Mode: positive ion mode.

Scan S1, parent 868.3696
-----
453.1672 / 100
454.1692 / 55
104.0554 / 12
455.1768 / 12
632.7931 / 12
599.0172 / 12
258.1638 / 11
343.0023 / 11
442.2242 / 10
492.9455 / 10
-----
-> Unassigned. RT = 6.1 min

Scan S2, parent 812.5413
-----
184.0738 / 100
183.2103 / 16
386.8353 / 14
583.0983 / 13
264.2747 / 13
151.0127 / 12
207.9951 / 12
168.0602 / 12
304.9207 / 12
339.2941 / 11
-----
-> Best ion formula, uncertain: C44H79NO10P+. Class: Glycerophospholipids. RT = 6.6 min.
Peak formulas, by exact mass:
  183.2103 C13H27+
  339.2941 C24H37N+•

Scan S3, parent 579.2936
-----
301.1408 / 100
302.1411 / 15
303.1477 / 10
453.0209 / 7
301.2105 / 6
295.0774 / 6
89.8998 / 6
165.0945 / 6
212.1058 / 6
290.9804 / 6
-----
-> Best ion formula, uncertain: C32H44NaO8+. Another ion of the same compound would help confirm this. RT = 7.3 min.
Peak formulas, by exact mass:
  295.0774 C12H16NaO7+
  301.1408 C16H22NaO4+

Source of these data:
Organism: Homo sapiens
MS platform: maXis
Preparation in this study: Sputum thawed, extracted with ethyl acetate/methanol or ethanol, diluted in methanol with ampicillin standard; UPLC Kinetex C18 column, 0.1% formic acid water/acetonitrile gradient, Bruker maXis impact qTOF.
Material: sputum
Method: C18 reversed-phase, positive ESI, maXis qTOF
Project: Cross Sectional CF Sputum Samples
